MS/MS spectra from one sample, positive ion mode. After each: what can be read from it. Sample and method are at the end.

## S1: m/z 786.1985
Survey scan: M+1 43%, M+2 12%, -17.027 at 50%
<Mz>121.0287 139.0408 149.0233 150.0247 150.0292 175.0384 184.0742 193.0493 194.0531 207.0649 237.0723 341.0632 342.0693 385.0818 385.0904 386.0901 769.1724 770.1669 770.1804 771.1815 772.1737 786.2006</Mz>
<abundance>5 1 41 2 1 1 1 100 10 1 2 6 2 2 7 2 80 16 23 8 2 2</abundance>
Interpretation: Tentatively O=C1OCCOC(=O)c2ccc(cc2)C(=O)OCCOC(=O)c2ccc(cc2)C(=O)OCCOC(=O)c2ccc(cc2)C(=O)OCCOC(=O)c2ccc1cc2 (C40H32O16, [M+NH4]+). Retention time: 23.9 min. Energy setting: 15.
Fragment ions: 786.2006 C40H36NO16+ precursor; 385.0904 C20H17O8+
Candidates for C40H32O16 [M+NH4]+, with the chance of each: O=C1OCCOC(=O)c2ccc(cc2)C(=O)OCCOC(=O)c2ccc(cc2)C(=O)OCCOC(=O)c2ccc(cc2)C(=O)OCCOC(=O)c2ccc1cc2 0.52; something else 0.48

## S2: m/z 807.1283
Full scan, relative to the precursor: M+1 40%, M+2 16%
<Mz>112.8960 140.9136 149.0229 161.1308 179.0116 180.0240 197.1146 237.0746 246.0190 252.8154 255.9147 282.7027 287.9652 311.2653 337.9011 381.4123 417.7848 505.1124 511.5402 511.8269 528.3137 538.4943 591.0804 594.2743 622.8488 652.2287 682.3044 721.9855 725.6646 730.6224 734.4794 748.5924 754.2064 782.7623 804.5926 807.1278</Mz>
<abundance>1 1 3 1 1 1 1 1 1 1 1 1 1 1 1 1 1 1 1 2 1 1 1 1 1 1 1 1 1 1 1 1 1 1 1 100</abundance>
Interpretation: Ion formula probably C40H32KO16+. Another ion of the same compound would help confirm this. Retention time: 24.0 min. Energy setting: 15.

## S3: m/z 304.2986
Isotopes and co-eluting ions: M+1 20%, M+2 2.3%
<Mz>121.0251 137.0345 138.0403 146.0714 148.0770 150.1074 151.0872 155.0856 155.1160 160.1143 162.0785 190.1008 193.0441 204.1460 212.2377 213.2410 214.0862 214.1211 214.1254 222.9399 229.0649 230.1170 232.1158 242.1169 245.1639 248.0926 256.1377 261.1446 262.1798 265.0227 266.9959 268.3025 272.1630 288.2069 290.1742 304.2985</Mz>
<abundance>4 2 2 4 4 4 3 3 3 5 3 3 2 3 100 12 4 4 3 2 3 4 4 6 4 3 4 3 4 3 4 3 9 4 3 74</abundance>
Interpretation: [M]+ of C21H38N; a weak lead is Benzododecinium, CCCCCCCCCCCC[N+](C)(C)Cc1ccccc1 or something close to it. Likely class: Benzene and substituted derivatives. Retention time: 24.0 min. Energy setting: 15.
Fragment ions: 304.2985 C21H38N+ precursor; 212.2377 C14H30N+ (C7H8 lost)
Candidates for C21H38N [M]+, with the chance of each: Benzododecinium, CCCCCCCCCCCC[N+](C)(C)Cc1ccccc1 0.56; something else 0.44

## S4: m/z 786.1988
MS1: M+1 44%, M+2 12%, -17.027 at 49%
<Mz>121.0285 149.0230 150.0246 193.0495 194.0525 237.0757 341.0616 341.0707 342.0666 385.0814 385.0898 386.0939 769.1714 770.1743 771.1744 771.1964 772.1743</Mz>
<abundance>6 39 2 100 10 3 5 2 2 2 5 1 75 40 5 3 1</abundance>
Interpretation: Ion formula probably C40H36NO16+. Retention time: 24.2 min. Energy setting: 15.
Fragment ions: 770.1743 C39H32NO16+ (CH4 lost)

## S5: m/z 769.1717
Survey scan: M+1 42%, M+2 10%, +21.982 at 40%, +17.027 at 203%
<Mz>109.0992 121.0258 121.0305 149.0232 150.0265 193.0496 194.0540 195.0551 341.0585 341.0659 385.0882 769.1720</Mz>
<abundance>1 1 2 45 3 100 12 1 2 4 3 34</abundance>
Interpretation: Tentatively O=C1OCCOC(=O)c2ccc(cc2)C(=O)OCCOC(=O)c2ccc(cc2)C(=O)OCCOC(=O)c2ccc(cc2)C(=O)OCCOC(=O)c2ccc1cc2 (C40H32O16, [M+H]+). Retention time: 24.3 min. Energy setting: 15.
Candidates for C40H32O16 [M+H]+, with the chance of each: O=C1OCCOC(=O)c2ccc(cc2)C(=O)OCCOC(=O)c2ccc(cc2)C(=O)OCCOC(=O)c2ccc(cc2)C(=O)OCCOC(=O)c2ccc1cc2 0.54; something else 0.46

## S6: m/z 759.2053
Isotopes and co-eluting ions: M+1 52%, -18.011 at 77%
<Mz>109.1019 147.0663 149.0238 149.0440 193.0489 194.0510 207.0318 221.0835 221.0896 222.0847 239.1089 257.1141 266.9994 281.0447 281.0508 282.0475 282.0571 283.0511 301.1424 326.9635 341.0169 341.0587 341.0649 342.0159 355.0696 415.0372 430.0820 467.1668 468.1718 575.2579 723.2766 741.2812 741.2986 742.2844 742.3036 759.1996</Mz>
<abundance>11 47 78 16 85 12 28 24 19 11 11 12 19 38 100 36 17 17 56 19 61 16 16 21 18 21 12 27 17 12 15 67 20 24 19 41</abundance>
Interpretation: Low-mass fragments fit 147.0663 C7H7N4+, 109.1019 C8H13+. No confident formula. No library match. Retention time: 24.3 min. Energy setting: 15.

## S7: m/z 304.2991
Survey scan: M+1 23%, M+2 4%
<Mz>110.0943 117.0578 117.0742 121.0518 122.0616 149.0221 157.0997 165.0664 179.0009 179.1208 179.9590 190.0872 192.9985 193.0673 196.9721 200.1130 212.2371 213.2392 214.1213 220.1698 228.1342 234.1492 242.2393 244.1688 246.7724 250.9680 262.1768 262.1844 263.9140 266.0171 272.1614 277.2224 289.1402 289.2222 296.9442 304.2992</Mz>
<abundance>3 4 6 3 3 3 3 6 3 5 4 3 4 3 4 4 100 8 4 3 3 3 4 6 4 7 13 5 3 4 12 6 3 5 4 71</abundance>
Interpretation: [M]+ of C21H38N; a weak lead is Benzododecinium, CCCCCCCCCCCC[N+](C)(C)Cc1ccccc1 or something close to it. Likely class: Benzene and substituted derivatives. Retention time: 24.3 min. Energy setting: 15.
Fragment ions: 304.2992 C21H38N+ precursor; 212.2371 C14H30N+ (C7H8 lost)
Candidates for C21H38N [M]+, with the chance of each: Benzododecinium, CCCCCCCCCCCC[N+](C)(C)Cc1ccccc1 0.56; something else 0.44

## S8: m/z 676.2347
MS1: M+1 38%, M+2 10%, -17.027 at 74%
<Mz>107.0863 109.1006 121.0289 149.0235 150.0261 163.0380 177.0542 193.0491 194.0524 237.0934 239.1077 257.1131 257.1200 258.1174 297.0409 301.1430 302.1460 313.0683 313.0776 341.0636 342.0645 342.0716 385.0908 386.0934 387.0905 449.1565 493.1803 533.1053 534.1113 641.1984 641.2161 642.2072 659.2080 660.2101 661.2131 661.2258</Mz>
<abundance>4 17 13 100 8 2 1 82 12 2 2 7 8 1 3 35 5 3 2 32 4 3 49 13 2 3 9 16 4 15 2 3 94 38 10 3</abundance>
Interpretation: Low-mass fragments fit 109.1006 C8H13+. No confident formula. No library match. Retention time: 24.3 min. Energy setting: 15.

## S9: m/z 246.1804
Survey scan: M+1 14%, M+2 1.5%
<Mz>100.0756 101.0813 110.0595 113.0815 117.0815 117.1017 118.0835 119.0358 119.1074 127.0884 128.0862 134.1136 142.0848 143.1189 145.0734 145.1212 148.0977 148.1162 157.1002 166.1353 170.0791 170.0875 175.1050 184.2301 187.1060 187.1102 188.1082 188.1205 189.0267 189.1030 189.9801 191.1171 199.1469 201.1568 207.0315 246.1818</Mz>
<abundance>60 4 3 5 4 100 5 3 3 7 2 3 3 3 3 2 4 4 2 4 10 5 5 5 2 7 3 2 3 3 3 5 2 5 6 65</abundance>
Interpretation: Low-mass fragments fit 117.1017 C5H13N2O+, 100.0756 C5H10NO+. No confident formula. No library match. Retention time: 24.4 min. Energy setting: 15.

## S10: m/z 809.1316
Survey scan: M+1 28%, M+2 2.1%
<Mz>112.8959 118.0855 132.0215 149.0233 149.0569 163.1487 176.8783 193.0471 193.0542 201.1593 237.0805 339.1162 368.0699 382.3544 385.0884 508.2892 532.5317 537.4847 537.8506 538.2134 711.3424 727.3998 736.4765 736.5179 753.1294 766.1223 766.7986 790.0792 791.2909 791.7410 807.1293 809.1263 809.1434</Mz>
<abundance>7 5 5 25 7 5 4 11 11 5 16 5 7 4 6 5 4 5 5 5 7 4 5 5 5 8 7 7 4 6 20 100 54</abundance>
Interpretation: Low-mass fragments fit 163.1487 C12H19+, 118.0855 C5H12NO2+. No confident formula. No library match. Retention time: 24.4 min. Energy setting: 15.

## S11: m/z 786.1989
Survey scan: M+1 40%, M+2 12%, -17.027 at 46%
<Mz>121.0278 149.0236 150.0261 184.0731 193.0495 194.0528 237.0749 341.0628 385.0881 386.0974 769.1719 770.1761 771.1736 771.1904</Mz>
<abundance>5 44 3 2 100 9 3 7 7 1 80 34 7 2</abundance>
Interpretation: Tentatively O=C1OCCOC(=O)c2ccc(cc2)C(=O)OCCOC(=O)c2ccc(cc2)C(=O)OCCOC(=O)c2ccc(cc2)C(=O)OCCOC(=O)c2ccc1cc2 (C40H32O16, [M+NH4]+). Retention time: 24.5 min. Energy setting: 15.
Candidates for C40H32O16 [M+NH4]+, with the chance of each: O=C1OCCOC(=O)c2ccc(cc2)C(=O)OCCOC(=O)c2ccc(cc2)C(=O)OCCOC(=O)c2ccc(cc2)C(=O)OCCOC(=O)c2ccc1cc2 0.53; something else 0.47

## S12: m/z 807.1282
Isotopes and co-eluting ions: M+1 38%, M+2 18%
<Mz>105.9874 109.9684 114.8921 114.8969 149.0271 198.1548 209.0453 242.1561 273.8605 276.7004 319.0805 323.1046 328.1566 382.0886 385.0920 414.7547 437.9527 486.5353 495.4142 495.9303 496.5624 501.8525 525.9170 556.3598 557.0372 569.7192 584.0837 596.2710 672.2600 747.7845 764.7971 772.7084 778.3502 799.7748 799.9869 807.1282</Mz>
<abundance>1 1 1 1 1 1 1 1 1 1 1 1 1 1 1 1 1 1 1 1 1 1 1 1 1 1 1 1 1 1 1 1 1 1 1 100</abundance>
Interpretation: Ion formula probably C40H32KO16+. Another ion of the same compound would help confirm this. Retention time: 24.5 min. Energy setting: 15.

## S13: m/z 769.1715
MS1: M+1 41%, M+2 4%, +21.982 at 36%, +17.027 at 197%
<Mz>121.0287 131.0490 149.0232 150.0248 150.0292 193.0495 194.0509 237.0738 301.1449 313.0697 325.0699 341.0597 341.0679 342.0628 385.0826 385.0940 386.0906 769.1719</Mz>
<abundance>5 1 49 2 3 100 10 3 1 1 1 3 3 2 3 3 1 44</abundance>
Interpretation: Tentatively O=C1OCCOC(=O)c2ccc(cc2)C(=O)OCCOC(=O)c2ccc(cc2)C(=O)OCCOC(=O)c2ccc(cc2)C(=O)OCCOC(=O)c2ccc1cc2 (C40H32O16, [M+H]+). Retention time: 24.6 min. Energy setting: 15.
Candidates for C40H32O16 [M+H]+, with the chance of each: O=C1OCCOC(=O)c2ccc(cc2)C(=O)OCCOC(=O)c2ccc(cc2)C(=O)OCCOC(=O)c2ccc(cc2)C(=O)OCCOC(=O)c2ccc1cc2 0.54; something else 0.46

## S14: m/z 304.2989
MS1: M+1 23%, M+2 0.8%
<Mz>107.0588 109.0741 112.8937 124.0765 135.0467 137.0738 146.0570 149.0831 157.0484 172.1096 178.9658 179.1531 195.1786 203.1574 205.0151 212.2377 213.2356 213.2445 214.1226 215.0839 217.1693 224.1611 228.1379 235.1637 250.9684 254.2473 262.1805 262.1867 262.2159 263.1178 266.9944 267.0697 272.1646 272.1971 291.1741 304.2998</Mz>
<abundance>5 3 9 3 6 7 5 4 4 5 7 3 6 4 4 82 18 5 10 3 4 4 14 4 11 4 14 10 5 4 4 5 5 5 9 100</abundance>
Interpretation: [M]+ of C21H38N; a weak lead is Benzododecinium, CCCCCCCCCCCC[N+](C)(C)Cc1ccccc1 or something close to it. Retention time: 24.6 min. Energy setting: 15.

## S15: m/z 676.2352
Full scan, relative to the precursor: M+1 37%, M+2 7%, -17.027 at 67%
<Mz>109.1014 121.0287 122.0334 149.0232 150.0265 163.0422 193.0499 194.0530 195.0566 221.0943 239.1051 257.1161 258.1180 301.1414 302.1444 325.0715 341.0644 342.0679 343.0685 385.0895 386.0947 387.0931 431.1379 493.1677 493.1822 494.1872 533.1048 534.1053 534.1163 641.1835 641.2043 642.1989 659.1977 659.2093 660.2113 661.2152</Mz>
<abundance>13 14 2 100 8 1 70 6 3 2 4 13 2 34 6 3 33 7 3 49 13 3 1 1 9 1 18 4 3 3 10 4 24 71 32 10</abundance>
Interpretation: Low-mass fragments fit 109.1014 C8H13+. Formula candidates: C28H42N3O14S+ (91% of fragment height). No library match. Retention time: 24.6 min. Energy setting: 15.

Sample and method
Acquired on: Waters SYNAPT G2-S
